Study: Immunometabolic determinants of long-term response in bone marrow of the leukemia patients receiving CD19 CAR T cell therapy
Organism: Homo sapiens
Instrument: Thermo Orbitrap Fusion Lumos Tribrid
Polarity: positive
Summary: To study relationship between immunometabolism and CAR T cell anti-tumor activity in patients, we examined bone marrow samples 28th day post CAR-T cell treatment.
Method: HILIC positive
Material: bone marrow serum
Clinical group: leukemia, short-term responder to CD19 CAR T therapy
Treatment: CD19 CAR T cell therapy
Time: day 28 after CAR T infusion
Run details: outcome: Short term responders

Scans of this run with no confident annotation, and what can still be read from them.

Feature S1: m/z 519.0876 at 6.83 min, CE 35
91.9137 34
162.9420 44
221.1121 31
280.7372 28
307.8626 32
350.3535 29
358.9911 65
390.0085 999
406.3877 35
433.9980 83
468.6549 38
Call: [M+K]+ of C19H24N6O5S2; a weak lead is CON=C(C(=O)NC1C(=O)N2C(C(=O)[O-])C(C[N+]3(C)CCCC3)=CSC12)c1csc(N)n1 or something close to it. Likely class: Lactams. This ion alone may not settle the call. Estimated probability 0.51.
Fragment ions: m/z 358.9911 C14H12KN2O3S2+; m/z 390.0085 C13H13KN5O3S2+; m/z 433.9980 C14H13KN5O5S2+ (C5H11N lost)

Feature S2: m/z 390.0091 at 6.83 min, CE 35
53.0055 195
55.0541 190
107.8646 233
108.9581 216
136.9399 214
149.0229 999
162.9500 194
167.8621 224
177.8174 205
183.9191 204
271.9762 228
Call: Likely inorganic or metal-containing ion. Estimated probability 0.65.

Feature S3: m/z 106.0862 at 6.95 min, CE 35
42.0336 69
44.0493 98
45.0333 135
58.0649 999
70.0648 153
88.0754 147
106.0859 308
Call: Likely Diethanolamine, OCCNCCO (C4H11NO2, [M+H]+). Estimated probability 0.76.
Ranked candidates for C4H11NO2 [M+H]+: Diethanolamine, OCCNCCO, p=0.76; other, p=0.24
Fragment ions: m/z 42.0336 C2H4N+ (C2H8O2 lost); m/z 44.0493 C2H6N+ (C2H6O2 lost); m/z 45.0333 C2H5O+ (C2H7NO lost); m/z 58.0649 C3H8N+ (CH4O2 lost); m/z 70.0648 C4H8N+ (2 H2O lost); m/z 88.0754 C4H10NO+ (H2O lost); m/z 106.0859 C4H12NO2+ precursor

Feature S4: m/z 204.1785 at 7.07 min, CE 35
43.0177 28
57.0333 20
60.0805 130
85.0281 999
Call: Ion formula C10H23N2O2+; adduct and structure open. The selected precursor is its M+1 isotope peak. Estimated probability 0.92. The spectrum may be mixed.

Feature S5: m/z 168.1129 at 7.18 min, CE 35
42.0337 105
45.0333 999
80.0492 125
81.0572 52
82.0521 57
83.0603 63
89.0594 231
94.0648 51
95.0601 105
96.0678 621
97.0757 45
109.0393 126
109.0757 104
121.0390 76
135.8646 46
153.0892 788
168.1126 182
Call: Losses from the precursor: C3H9N to 109.0393. Tentative formulas, best first: C8H14N3O+ 0.77. If right, neutral C8H13N3O, [M+H]+. If C8H14N3O+: peaks explained: 109.0757 C6H9N2+, 109.0393 C5H5N2O+, 97.0757 C5H9N2+, 95.0601 C5H7N2+, 94.0648 C6H8N+, 83.0603 C4H7N2+, 80.0492 C5H6N+, 45.0333 C2H5O+, 42.0337 C2H4N+.

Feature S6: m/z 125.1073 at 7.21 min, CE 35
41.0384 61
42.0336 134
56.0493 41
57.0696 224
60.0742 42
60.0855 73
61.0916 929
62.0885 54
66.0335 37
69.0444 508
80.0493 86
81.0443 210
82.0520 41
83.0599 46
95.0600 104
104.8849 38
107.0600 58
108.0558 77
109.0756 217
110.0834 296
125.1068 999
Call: Ion formula C7H13N2+; adduct and structure open. Estimated probability 1.00.
Fragment ions: m/z 41.0384 C3H5+ (C4H8N2 lost); m/z 42.0336 C2H4N+ (C5H9N lost); m/z 56.0493 C3H6N+ (C4H7N lost); m/z 57.0696 C4H9+ (C3H4N2 lost); m/z 66.0335 C4H4N+ (C3H9N lost); m/z 69.0444 C3H5N2+ (C4H8 lost); m/z 80.0493 C5H6N+ (C2H7N lost); m/z 81.0443 C4H5N2+ (C3H8 lost); m/z 83.0599 C4H7N2+ (C3H6 lost); m/z 95.0600 C5H7N2+ (C2H6 lost); m/z 109.0756 C6H9N2+ (CH4 lost); m/z 125.1068 C7H13N2+ precursor

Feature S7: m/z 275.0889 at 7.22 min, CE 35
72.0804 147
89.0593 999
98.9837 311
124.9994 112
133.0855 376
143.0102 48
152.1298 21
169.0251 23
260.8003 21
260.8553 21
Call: Small ions: 133.0855 C6H13O3+, 89.0593 C4H9O2+, 72.0804 C4H10N+. Often a marker: 133.0855 (polyethylene glycol unit), 89.0593 (polyethylene glycol unit); isomers are possible.

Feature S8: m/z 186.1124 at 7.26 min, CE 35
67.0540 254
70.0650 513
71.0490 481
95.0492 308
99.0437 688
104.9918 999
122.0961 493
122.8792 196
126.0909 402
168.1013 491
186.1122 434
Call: Ion formula C9H16NO3+; adduct and structure open. Estimated probability 0.97.
Ranked candidates for C9H15NO3 [M+H]+: CC1(O)CN2CCCC2C1C(=O)O, p=0.12; Otonecine, CN1CC=C(CO)C(=O)C(O)CC1, p=0.05; 8-keto-7-aminoperlagonic acid, CC(=O)C(=N)CCCCCC(=O)O, p=0.04; Ecgonine, CN1C2CCC1C(C(=O)O)C(O)C2, p=0.03; other, p=0.76
Fragment ions: m/z 67.0540 C5H7+; m/z 70.0650 C4H8N+; m/z 71.0490 C4H7O+; m/z 95.0492 C6H7O+ (C3H9NO2 lost); m/z 99.0437 C5H7O2+ (C4H9NO lost); m/z 122.0961 C8H12N+ (CH2O2 + H2O lost); m/z 126.0909 C7H12NO+ (C2H4O2 lost); m/z 168.1013 C9H14NO2+ (H2O lost); m/z 186.1122 C9H16NO3+ precursor

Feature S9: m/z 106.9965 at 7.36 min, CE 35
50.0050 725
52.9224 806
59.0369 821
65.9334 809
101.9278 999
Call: Likely inorganic or metal-containing ion. Estimated probability 0.65.

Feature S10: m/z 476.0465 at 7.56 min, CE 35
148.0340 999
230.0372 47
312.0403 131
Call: No annotation.

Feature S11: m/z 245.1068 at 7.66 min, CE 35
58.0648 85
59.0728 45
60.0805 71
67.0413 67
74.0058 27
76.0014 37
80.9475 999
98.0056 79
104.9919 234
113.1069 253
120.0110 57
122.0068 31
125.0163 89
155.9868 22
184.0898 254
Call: Small ions: 113.1069 C6H13N2+, 60.0805 C3H10N+, 58.0648 C3H8N+. The spectrum may be mixed.

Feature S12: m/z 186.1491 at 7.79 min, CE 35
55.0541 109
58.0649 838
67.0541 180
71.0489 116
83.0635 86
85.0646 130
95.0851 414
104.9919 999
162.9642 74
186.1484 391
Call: Ion formula probably C10H20NO2+. Estimated probability 0.63.
Fragment ions: m/z 55.0541 C4H7+; m/z 58.0649 C3H8N+; m/z 67.0541 C5H7+; m/z 71.0489 C4H7O+; m/z 85.0646 C5H9O+; m/z 95.0851 C7H11+ (C3H9NO2 lost); m/z 186.1484 C10H20NO2+ precursor

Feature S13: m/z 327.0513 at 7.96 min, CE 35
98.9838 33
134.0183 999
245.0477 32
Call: Tentative formulas, best first: C12H16NaO7S+ 0.16.

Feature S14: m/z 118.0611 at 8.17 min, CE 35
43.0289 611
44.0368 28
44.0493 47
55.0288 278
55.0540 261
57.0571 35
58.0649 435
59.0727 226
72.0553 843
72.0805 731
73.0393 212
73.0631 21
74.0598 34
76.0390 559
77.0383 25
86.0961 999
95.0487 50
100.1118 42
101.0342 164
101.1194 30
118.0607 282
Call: Likely formula C3H7N3O2 ([M+H]+, ion C3H8N3O2+). Likely class: Carboxylic acids and derivatives. Estimated probability 0.90.
Fragment ions: m/z 44.0493 C2H6N+ (CH2N2O2 lost); m/z 55.0288 C2H3N2+ (CH5NO2 lost); m/z 73.0393 C2H5N2O+ (CH3NO lost); m/z 76.0390 C2H6NO2+ (CH2N2 lost); m/z 101.0342 C3H5N2O2+ (NH3 lost); m/z 118.0607 C3H8N3O2+ precursor

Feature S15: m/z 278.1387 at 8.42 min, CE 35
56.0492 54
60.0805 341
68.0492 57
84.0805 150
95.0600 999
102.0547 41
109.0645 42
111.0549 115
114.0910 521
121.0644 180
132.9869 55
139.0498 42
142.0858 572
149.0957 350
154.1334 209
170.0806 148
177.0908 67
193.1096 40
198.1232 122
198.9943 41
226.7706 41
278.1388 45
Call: Losses from the precursor: C5H7NO3 to 149.0957. Small ions: 170.0806 C8H12NO3+, 154.1334 C8H16N3+, 149.0957 C10H13O+, 142.0858 C7H12NO2+, 121.0644 C8H9O+, 114.0910 C6H12NO+, 111.0549 C5H7N2O+, 95.0600 C5H7N2+, 84.0805 C5H10N+, 68.0492 C4H6N+, 60.0805 C3H10N+, 56.0492 C3H6N+. Often a marker: 84.0805 (lysine or pipecolate immonium); isomers are possible.

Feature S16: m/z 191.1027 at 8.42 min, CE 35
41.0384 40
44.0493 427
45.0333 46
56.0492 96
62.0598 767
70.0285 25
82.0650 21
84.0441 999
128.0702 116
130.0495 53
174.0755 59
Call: Tentatively n5-(2-hydroxyethyl)-l-glutamine, NC(CCC(=O)NCCO)C(=O)O (C7H14N2O4, [M+H]+). Likely class: Carboxylic acids and derivatives. Estimated probability 0.58.
Ranked candidates for C7H14N2O4 [M+H]+: n5-(2-hydroxyethyl)-l-glutamine, NC(CCC(=O)NCCO)C(=O)O, p=0.58; 2-amino-5-(2-aminoethoxy)-5-oxopentanoic acid, NCCOC(=O)CCC(N)C(=O)O, p=0.12; other, p=0.30
Fragment ions: m/z 44.0493 C2H6N+; m/z 45.0333 C2H5O+; m/z 56.0492 C3H6N+; m/z 62.0598 C2H8NO+; m/z 84.0441 C4H6NO+; m/z 128.0702 C6H10NO2+ (CH5NO2 lost); m/z 130.0495 C5H8NO3+ (C2H7NO lost); m/z 174.0755 C7H12NO4+ (NH3 lost)

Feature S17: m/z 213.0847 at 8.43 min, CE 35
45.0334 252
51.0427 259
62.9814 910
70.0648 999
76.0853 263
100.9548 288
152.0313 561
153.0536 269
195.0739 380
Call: Ion formula probably C7H14N2NaO4+. Estimated probability 0.50.
Ranked candidates for C7H14N2O4 [M+Na]+: CC(=O)N(O)CCCC(N)C(=O)O, p=0.16; other, p=0.84
Fragment ions: m/z 45.0334 C2H5O+; m/z 70.0648 C4H8N+; m/z 152.0313 C5H7NNaO3+ (C2H7NO lost); m/z 195.0739 C7H12N2NaO3+ (H2O lost)

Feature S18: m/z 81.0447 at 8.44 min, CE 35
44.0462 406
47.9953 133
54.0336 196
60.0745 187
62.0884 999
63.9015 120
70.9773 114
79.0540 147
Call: Likely formula C4H4N2 ([M+H]+, ion C4H5N2+). Much of the strong signal is not assigned to this ion.

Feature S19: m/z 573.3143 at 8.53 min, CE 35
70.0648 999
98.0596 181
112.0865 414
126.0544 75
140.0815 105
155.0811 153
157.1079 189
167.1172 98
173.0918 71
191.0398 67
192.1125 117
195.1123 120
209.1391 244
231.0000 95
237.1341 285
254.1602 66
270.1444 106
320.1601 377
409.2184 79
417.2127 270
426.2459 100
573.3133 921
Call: [M+H]+ of C27H40N8O6; a weak lead is NC(N)=NCCCC(N)C(=O)N1CCCC1C(=O)N1CCCC1C(=O)NCC(=O)NC(Cc1ccccc1)C(=O)O or something close to it. Likely class: Polypeptides. Estimated probability 0.63.
Ranked candidates for C27H40N8O6 [M+H]+: NC(N)=NCCCC(N)C(=O)N1CCCC1C(=O)N1CCCC1C(=O)NCC(=O)NC(Cc1ccccc1)C(=O)O, p=0.63; other, p=0.37
Fragment ions: m/z 70.0648 C4H8N+; m/z 98.0596 C5H8NO+; m/z 112.0865 C5H10N3+; m/z 126.0544 C6H8NO2+; m/z 140.0815 C6H10N3O+; m/z 155.0811 C7H11N2O2+; m/z 157.1079 C6H13N4O+; m/z 167.1172 C9H15N2O+; m/z 173.0918 C7H13N2O3+; m/z 191.0398 C4H7N4O5+; m/z 192.1125 C10H14N3O+; m/z 195.1123 C10H15N2O2+; m/z 209.1391 C10H17N4O+; m/z 237.1341 C11H17N4O2+; m/z 254.1602 C11H20N5O2+; m/z 409.2184 C18H29N6O5+; m/z 417.2127 C21H29N4O5+; m/z 573.3133 C27H41N8O6+ precursor

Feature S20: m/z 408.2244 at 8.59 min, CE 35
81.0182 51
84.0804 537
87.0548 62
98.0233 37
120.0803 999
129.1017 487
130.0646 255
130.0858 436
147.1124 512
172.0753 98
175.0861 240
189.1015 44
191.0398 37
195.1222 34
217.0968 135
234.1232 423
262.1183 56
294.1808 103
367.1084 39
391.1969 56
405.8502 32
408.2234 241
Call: [M+H]+ of C19H29N5O5; a weak lead is asparagylphenylalanyllysine, NCCCCC(NC(=O)C(Cc1ccccc1)NC(=O)C(N)CC(N)=O)C(=O)O or something close to it. Likely class: Polypeptides. Estimated probability 0.63.
Ranked candidates for C19H29N5O5 [M+H]+: asparagylphenylalanyllysine, NCCCCC(NC(=O)C(Cc1ccccc1)NC(=O)C(N)CC(N)=O)C(=O)O, p=0.63; other, p=0.37
Fragment ions: m/z 81.0182 CH5O4+; m/z 84.0804 C5H10N+; m/z 87.0548 C3H7N2O+; m/z 120.0803 C8H10N+; m/z 129.1017 C6H13N2O+; m/z 130.0646 C9H8N+; m/z 130.0858 C6H12NO2+; m/z 147.1124 C6H15N2O2+; m/z 172.0753 C11H10NO+; m/z 175.0861 C10H11N2O+; m/z 189.1015 C11H13N2O+; m/z 217.0968 C12H13N2O2+; m/z 234.1232 C12H16N3O2+; m/z 262.1183 C13H16N3O3+; m/z 294.1808 C15H24N3O3+; m/z 391.1969 C19H27N4O5+ (NH3 lost); m/z 408.2234 C19H30N5O5+ precursor

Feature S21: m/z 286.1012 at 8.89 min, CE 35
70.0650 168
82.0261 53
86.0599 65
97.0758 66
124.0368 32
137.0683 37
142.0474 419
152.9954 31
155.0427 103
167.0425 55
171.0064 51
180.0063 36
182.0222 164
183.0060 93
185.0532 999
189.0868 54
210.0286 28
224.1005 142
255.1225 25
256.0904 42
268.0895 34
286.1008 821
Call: Ion formula probably C9H17N3NaO6+. Estimated probability 0.85.
Fragment ions: m/z 70.0650 C4H8N+; m/z 82.0261 C2H5NNaO+; m/z 86.0599 C4H8NO+; m/z 97.0758 C5H9N2+; m/z 142.0474 C4H9NNaO3+; m/z 155.0427 C4H8N2NaO3+; m/z 167.0425 C5H8N2NaO3+; m/z 185.0532 C5H10N2NaO4+; m/z 189.0868 C7H13N2O4+ (C2H4NNaO2 lost); m/z 224.1005 C8H15N3NaO3+ (CH2O3 lost); m/z 256.0904 C8H15N3NaO5+ (CH2O lost); m/z 286.1008 C9H17N3NaO6+ precursor

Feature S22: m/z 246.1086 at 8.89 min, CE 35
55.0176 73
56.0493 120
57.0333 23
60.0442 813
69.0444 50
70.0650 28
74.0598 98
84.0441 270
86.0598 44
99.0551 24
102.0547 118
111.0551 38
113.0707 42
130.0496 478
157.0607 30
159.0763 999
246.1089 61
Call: Ion formula probably C9H16N3O5+. Estimated probability 0.76.
Fragment ions: m/z 55.0176 C3H3O+; m/z 56.0493 C3H6N+; m/z 60.0442 C2H6NO+; m/z 69.0444 C3H5N2+; m/z 74.0598 C3H8NO+; m/z 84.0441 C4H6NO+; m/z 86.0598 C4H8NO+; m/z 102.0547 C4H8NO2+; m/z 113.0707 C5H9N2O+; m/z 130.0496 C5H8NO3+; m/z 159.0763 C6H11N2O3+ (C3H5NO2 lost); m/z 246.1089 C9H16N3O5+ precursor
